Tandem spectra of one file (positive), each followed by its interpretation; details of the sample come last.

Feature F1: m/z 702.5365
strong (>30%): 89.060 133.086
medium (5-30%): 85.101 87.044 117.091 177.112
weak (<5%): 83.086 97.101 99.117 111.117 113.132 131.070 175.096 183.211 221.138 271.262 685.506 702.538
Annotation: Peaks explained: 177.112 C8H17O4+, 133.086 C6H13O3+, 89.060 C4H9O2+, 85.101 C6H13+. C35H76NO12+; most likely C35H72O12 as [M+NH4]+. No structure assigned. Likely class: Organooxygen compounds. (p = 0.80). Retention 6.6 min.
Structure candidates for C35H72O12 [M+NH4]+, most likely first: CCCCCCCCCCCCCOCCOCCOCCOCCOCCOCCOCCOCCOCCOCCOCCO (0.47) | CC(C)CCCCCCCCCCOCCOCCOCCOCCOCCOCCOCCOCCOCCOCCOCCO (0.04) | something else (0.49)

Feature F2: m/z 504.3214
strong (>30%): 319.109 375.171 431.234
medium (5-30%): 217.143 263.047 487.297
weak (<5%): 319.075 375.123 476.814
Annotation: Precursor loses NH3 to 487.297. Tentatively CC(C)(C)c1cc2c(c(C(C)(C)C)c1)OP(=O)(O)Oc1c(cc(C(C)(C)C)cc1C(C)(C)C)C2 (C29H43O4P, [M+NH4]+). (p = 0.63). Retention 7.0 min.
Structure candidates for C29H43O4P [M+NH4]+, most likely first: CC(C)(C)c1cc2c(c(C(C)(C)C)c1)OP(=O)(O)Oc1c(cc(C(C)(C)C)cc1C(C)(C)C)C2 (0.63) | something else (0.37)

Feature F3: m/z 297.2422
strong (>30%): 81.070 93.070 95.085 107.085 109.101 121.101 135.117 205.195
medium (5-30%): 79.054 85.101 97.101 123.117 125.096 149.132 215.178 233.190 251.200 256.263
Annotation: Precursor loses C2H6O to 251.200. C18H33O3+; most likely C18H32O3 as [M+H]+. No structure assigned. (p = 0.81). Retention 7.1 min.

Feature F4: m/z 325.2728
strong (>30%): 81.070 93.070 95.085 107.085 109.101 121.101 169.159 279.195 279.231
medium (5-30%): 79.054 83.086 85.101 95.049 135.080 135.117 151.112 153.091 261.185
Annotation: Precursor loses C2H6O to 279.231. Fragment formulas: 279.231 C18H31O2+, 169.159 C11H21O+, 109.101 C8H13+, 107.085 C8H11+, 95.085 C7H11+, 81.070 C6H9+. C20H37O3+; most likely C20H36O3 as [M+H]+. No structure assigned. (p = 0.77). Retention 6.8 min.

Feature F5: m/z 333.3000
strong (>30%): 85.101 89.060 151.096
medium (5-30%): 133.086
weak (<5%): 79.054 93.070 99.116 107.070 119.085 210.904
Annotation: Assigned ions: 151.096 C6H15O4+, 85.101 C6H13+. [M+H]+ of C19H40O4; a weak lead is 2-[2-(2-tridecoxyethoxy)ethoxy]ethanol, CCCCCCCCCCCCCOCCOCCOCCO or something close to it. Likely class: Organooxygen compounds. (p = 0.62). Retention 6.8 min.
Structure candidates for C19H40O4 [M+H]+, most likely first: 2-[2-(2-tridecoxyethoxy)ethoxy]ethanol, CCCCCCCCCCCCCOCCOCCOCCO (0.62) | 2-[2-[2-(11-methyldodecoxy)ethoxy]ethoxy]ethanol, CC(C)CCCCCCCCCCOCCOCCOCCO (0.04) | something else (0.34)

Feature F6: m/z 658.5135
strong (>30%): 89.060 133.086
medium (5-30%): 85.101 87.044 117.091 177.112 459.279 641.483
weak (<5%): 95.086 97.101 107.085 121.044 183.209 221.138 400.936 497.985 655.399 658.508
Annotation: [M+NH4]+ of C33H68O11; a weak lead is C13-Alcohol-10-ethoxylate, CCCCCCCCCCCCCOCCOCCOCCOCCOCCOCCOCCOCCOCCOCCO or something close to it. This scan alone may not settle the call. (p = 0.50). Retention 6.7 min.
Structure candidates for C33H68O11 [M+NH4]+, most likely first: C13-Alcohol-10-ethoxylate, CCCCCCCCCCCCCOCCOCCOCCOCCOCCOCCOCCOCCOCCOCCO (0.29) | CC(C)CCCCCCCCCCOCCOCCOCCOCCOCCOCCOCCOCCOCCOCCO (0.03) | something else (0.68)

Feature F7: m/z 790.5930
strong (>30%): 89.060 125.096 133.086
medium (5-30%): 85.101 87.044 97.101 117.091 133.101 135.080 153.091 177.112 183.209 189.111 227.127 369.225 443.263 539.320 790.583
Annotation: Tentative composition C39H84NO14+. This scan alone may not settle the call. (p = 0.64). Retention 6.7 min.
Structure candidates for C39H80O14 [M+NH4]+, most likely first: CCCCCCCCCCCCCOCCOCCOCCOCCOCCOCCOCCOCCOCCOCCOCCOCCOCCO (0.16) | something else (0.84)

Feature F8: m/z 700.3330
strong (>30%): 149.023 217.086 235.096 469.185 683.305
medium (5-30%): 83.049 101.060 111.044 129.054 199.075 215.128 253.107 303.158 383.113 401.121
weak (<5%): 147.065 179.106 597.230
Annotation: Precursor loses NH3 to 683.305. Assigned ions: 683.305 C37H47O12+, 469.185 C26H29O8+, 235.096 C13H15O4+, 149.023 C8H5O3+. C37H50NO12+; most likely C37H46O12 as [M+NH4]+. No structure assigned. (p = 0.90). Retention 7.3 min.

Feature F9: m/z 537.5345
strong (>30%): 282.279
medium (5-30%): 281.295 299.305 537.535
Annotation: [M+H]+ of C34H68N2O2; probably N-[2-(hexadecanoylamino)ethyl]hexadecanamide, CCCCCCCCCCCCCCCC(=O)NCCNC(=O)CCCCCCCCCCCCCCC or a near isomer. Likely class: Fatty Acyls. (p = 0.73). Retention 8.9 min.
Structure candidates for C34H68N2O2 [M+H]+, most likely first: N-[2-(hexadecanoylamino)ethyl]hexadecanamide, CCCCCCCCCCCCCCCC(=O)NCCNC(=O)CCCCCCCCCCCCCCC (0.73) | 2-hexyl-N-[2-(2-hexyldecanoylamino)ethyl]decanamide, CCCCCCCCC(CCCCCC)C(=O)NCCNC(=O)C(CCCCCC)CCCCCCCC (0.04) | something else (0.23)

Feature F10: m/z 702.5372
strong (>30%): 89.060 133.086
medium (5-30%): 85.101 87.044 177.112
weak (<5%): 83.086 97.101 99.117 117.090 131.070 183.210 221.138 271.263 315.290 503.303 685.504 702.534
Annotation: C35H76NO12+; most likely C35H72O12 as [M+NH4]+. No structure assigned. Likely class: Organooxygen compounds. (p = 0.80). Retention 6.7 min.
Structure candidates for C35H72O12 [M+NH4]+, most likely first: CCCCCCCCCCCCCOCCOCCOCCOCCOCCOCCOCCOCCOCCOCCOCCO (0.47) | CC(C)CCCCCCCCCCOCCOCCOCCOCCOCCOCCOCCOCCOCCOCCOCCO (0.04) | something else (0.49)

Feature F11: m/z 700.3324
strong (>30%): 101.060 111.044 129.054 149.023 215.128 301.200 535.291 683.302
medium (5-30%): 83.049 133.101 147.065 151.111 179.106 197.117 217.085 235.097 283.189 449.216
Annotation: C37H50NO12+; most likely C37H46O12 as [M+NH4]+. No structure assigned. (p = 0.73). Retention 6.9 min.
Structure candidates for C37H46O12 [M+NH4]+, most likely first: CC1(C)COC(=O)CCCCC(=O)OCC(C)(C)COC(=O)c2ccccc2C(=O)OCC(C)(C)COC(=O)c2ccccc2C(=O)OC1 (in silico) (0.16) | something else (0.84)

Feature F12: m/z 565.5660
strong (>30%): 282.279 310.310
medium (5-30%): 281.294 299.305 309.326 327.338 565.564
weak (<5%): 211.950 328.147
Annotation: [M+H]+ of C36H72N2O2; probably N-[2-(hexadecanoylamino)ethyl]octadecanamide, CCCCCCCCCCCCCCCCCC(=O)NCCNC(=O)CCCCCCCCCCCCCCC or a near isomer. Likely class: Fatty Acyls. (p = 0.73). Retention 8.8 min.
Structure candidates for C36H72N2O2 [M+H]+, most likely first: N-[2-(hexadecanoylamino)ethyl]octadecanamide, CCCCCCCCCCCCCCCCCC(=O)NCCNC(=O)CCCCCCCCCCCCCCC (0.73) | something else (0.27)

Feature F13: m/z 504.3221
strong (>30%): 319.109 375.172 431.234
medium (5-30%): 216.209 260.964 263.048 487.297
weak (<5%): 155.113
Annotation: Precursor loses NH3 to 487.297. Tentatively CC(C)(C)c1cc2c(c(C(C)(C)C)c1)OP(=O)(O)Oc1c(cc(C(C)(C)C)cc1C(C)(C)C)C2 (C29H43O4P, [M+NH4]+). (p = 0.63). Retention 7.0 min.
Structure candidates for C29H43O4P [M+NH4]+, most likely first: CC(C)(C)c1cc2c(c(C(C)(C)C)c1)OP(=O)(O)Oc1c(cc(C(C)(C)C)cc1C(C)(C)C)C2 (0.63) | something else (0.37)

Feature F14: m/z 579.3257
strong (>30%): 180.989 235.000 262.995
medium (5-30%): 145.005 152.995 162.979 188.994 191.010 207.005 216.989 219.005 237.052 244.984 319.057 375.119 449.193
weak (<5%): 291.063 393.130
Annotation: Tentative composition C28H52O10P+. (p = 0.67). Retention 7.4 min.

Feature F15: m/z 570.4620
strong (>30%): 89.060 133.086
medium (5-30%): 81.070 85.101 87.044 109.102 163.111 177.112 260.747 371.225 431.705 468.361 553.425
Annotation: By mass alone: 109.102 C8H13+, 89.060 C4H9O2+, 87.044 C4H7O2+, 85.101 C6H13+, 81.070 C6H9+. Possible markers: 89.060 (polyethylene glycol unit). Retention 6.8 min.

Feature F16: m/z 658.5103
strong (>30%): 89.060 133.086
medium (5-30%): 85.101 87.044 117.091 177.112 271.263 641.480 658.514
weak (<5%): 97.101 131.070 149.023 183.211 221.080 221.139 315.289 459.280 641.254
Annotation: [M+NH4]+ of C33H68O11; a weak lead is C13-Alcohol-10-ethoxylate, CCCCCCCCCCCCCOCCOCCOCCOCCOCCOCCOCCOCCOCCOCCO or something close to it. Likely class: Organooxygen compounds. (p = 0.52). Retention 6.7 min.
Structure candidates for C33H68O11 [M+NH4]+, most likely first: C13-Alcohol-10-ethoxylate, CCCCCCCCCCCCCOCCOCCOCCOCCOCCOCCOCCOCCOCCOCCO (0.41) | CC(C)CCCCCCCCCCOCCOCCOCCOCCOCCOCCOCCOCCOCCOCCO (0.05) | something else (0.54)

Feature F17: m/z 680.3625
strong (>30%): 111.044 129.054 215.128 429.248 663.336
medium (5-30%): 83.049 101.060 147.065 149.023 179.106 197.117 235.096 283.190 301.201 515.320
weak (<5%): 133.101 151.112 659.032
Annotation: Precursor loses NH3 to 663.336. C35H54NO12+; most likely C35H50O12 as [M+NH4]+. No structure assigned. (p = 0.86). Retention 6.9 min.

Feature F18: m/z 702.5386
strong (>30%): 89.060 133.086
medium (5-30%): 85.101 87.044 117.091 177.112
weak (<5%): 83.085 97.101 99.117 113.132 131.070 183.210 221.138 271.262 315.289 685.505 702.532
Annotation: C35H76NO12+; most likely C35H72O12 as [M+NH4]+. No structure assigned. Likely class: Organooxygen compounds. (p = 0.80). Retention 6.6 min.
Structure candidates for C35H72O12 [M+NH4]+, most likely first: CCCCCCCCCCCCCOCCOCCOCCOCCOCCOCCOCCOCCOCCOCCOCCO (0.47) | CC(C)CCCCCCCCCCOCCOCCOCCOCCOCCOCCOCCOCCOCCOCCOCCO (0.04) | something else (0.49)

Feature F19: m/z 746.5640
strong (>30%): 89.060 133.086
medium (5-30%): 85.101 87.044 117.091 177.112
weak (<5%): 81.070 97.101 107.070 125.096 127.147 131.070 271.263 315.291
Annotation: [M+NH4]+ of C37H76O13; a weak lead is CCCCCCCCCCCCCOCCOCCOCCOCCOCCOCCOCCOCCOCCOCCOCCOCCO or something close to it. (p = 0.50). Retention 6.7 min.
Structure candidates for C37H76O13 [M+NH4]+, most likely first: CCCCCCCCCCCCCOCCOCCOCCOCCOCCOCCOCCOCCOCCOCCOCCOCCO (0.37) | CC(C)CCCCCCCCCCOCCOCCOCCOCCOCCOCCOCCOCCOCCOCCOCCOCCO (0.04) | something else (0.59)

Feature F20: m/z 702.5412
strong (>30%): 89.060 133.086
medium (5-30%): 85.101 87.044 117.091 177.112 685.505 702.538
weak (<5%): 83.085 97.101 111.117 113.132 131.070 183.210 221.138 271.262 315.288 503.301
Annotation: By mass alone: 89.060 C4H9O2+, 87.044 C4H7O2+, 85.101 C6H13+. Possible markers: 89.060 (polyethylene glycol unit). Retention 6.7 min.

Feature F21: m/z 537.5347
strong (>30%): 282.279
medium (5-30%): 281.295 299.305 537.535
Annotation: [M+H]+ of C34H68N2O2; probably N-[2-(hexadecanoylamino)ethyl]hexadecanamide, CCCCCCCCCCCCCCCC(=O)NCCNC(=O)CCCCCCCCCCCCCCC or a near isomer. Likely class: Fatty Acyls. (p = 0.73). Retention 9.0 min.
Structure candidates for C34H68N2O2 [M+H]+, most likely first: N-[2-(hexadecanoylamino)ethyl]hexadecanamide, CCCCCCCCCCCCCCCC(=O)NCCNC(=O)CCCCCCCCCCCCCCC (0.73) | 2-hexyl-N-[2-(2-hexyldecanoylamino)ethyl]decanamide, CCCCCCCCC(CCCCCC)C(=O)NCCNC(=O)C(CCCCCC)CCCCCCCC (0.04) | something else (0.23)

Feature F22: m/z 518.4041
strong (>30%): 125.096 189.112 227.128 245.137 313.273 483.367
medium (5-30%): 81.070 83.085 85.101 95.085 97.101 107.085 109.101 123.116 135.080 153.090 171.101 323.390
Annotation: Precursor loses H2O + NH3 to 483.367. Tentative composition C28H56NO7+. Retention 7.7 min.

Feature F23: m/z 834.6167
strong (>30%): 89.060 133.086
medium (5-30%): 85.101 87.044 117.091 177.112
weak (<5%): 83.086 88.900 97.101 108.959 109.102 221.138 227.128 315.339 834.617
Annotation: [M+NH4]+ of C41H84O15; a weak lead is CCCCCCCCCCCCCOCCOCCOCCOCCOCCOCCOCCOCCOCCOCCOCCOCCOCCOCCO or something close to it. This scan alone may not settle the call. (p = 0.60). Retention 6.7 min.
Structure candidates for C41H84O15 [M+NH4]+, most likely first: CCCCCCCCCCCCCOCCOCCOCCOCCOCCOCCOCCOCCOCCOCCOCCOCCOCCOCCO (0.60) | something else (0.40)

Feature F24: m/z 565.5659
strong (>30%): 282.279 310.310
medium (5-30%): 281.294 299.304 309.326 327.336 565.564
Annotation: [M+H]+ of C36H72N2O2; probably N-[2-(hexadecanoylamino)ethyl]octadecanamide, CCCCCCCCCCCCCCCCCC(=O)NCCNC(=O)CCCCCCCCCCCCCCC or a near isomer. Likely class: Fatty Acyls. (p = 0.73). Retention 8.7 min.
Structure candidates for C36H72N2O2 [M+H]+, most likely first: N-[2-(hexadecanoylamino)ethyl]octadecanamide, CCCCCCCCCCCCCCCCCC(=O)NCCNC(=O)CCCCCCCCCCCCCCC (0.73) | something else (0.27)

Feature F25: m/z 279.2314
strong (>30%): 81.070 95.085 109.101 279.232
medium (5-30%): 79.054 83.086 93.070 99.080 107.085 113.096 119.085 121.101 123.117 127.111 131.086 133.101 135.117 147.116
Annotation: Likely the lipid FA 18:3 (C18H30O2, [M+H]+). (p = 0.81). Retention 7.4 min.

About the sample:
Study organism: Homo sapiens
MS platform: Q Exactive
Preparation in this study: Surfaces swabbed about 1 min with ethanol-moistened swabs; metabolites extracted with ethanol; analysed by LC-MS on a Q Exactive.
Material: surface swab
Setting: house
Extract: ethanol
Title: Homechem LCMS data
Keywords: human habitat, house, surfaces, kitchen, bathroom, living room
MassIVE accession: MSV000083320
